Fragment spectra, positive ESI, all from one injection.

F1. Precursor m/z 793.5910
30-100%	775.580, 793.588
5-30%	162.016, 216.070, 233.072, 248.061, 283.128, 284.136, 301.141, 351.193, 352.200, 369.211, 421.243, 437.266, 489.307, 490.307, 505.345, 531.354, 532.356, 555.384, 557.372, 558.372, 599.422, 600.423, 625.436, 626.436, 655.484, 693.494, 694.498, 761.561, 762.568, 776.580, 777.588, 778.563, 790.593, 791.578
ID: Losses from the precursor: H2O to 775.580, CH4O to 761.561. No confident formula. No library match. Retention time: 7.8 min.

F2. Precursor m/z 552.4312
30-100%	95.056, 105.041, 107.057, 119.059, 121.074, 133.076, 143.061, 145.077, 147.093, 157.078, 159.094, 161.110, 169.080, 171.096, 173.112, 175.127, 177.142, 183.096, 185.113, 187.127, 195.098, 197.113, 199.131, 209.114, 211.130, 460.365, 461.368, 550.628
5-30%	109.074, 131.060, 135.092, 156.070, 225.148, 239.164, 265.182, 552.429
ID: By mass alone: 143.061 C9H7N2+, 135.092 C8H11N2+, 133.076 C8H9N2+. No confident formula. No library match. Retention time: 7.5 min.

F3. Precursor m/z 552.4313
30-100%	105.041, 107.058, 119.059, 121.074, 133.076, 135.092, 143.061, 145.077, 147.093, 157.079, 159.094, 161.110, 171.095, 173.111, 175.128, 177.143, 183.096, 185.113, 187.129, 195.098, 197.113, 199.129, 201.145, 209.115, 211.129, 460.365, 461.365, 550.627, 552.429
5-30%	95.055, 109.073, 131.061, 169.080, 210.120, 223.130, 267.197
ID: By mass alone: 135.092 C8H11N2+, 133.076 C8H9N2+, 131.061 C8H7N2+. No confident formula. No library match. Retention time: 7.5 min.

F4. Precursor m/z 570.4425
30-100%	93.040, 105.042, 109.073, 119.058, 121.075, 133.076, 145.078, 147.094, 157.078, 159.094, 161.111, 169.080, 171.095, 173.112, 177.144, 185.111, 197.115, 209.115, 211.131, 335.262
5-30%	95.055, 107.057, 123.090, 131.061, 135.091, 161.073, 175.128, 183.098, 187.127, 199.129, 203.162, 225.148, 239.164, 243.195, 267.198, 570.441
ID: By mass alone: 135.091 C8H11N2+, 133.076 C8H9N2+, 131.061 C8H7N2+. No confident formula. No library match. Retention time: 7.4 min.

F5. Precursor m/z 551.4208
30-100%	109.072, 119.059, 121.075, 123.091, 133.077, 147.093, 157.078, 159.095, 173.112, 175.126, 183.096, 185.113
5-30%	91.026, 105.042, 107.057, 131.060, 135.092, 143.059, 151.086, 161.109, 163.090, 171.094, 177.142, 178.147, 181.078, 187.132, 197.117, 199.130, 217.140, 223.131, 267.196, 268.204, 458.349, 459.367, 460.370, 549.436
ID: By mass alone: 135.092 C8H11N2+, 131.060 C8H7N2+. No confident formula. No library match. Retention time: 7.8 min.

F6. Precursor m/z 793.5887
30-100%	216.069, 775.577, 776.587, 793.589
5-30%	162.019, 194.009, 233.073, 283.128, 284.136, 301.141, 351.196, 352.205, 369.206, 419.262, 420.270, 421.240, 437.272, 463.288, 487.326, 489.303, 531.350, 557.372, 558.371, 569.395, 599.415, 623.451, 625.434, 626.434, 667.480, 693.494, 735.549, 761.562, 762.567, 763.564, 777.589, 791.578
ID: Losses from the precursor: H2O to 775.577, CH4O to 761.562. No confident formula. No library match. Retention time: 7.8 min.

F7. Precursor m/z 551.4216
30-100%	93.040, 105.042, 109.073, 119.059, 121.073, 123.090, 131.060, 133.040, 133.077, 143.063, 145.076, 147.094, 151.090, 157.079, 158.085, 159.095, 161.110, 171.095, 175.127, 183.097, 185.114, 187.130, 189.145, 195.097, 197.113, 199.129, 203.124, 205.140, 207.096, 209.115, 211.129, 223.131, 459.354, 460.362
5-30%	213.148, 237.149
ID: By mass alone: 145.076 C9H9N2+, 131.060 C8H7N2+. No confident formula. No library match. Retention time: 7.7 min.

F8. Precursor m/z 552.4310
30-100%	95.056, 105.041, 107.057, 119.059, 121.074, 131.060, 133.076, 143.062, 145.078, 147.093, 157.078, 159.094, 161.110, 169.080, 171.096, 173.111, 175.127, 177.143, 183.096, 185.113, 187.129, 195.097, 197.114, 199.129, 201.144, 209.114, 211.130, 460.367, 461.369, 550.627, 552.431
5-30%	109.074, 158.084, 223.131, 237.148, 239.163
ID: By mass alone: 133.076 C8H9N2+, 131.060 C8H7N2+. No confident formula. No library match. Retention time: 7.5 min.

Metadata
Species named by the depositors: Moorena bouillonii
Acquired on: impact HD
Setting: Red Sea
Latitude and longitude as deposited: 27.35 N, 33.91 E
Material: cyanobacterial biomass
Extract: dichloromethane-methanol (2:1)
Study: Moorena bouillonii extracts
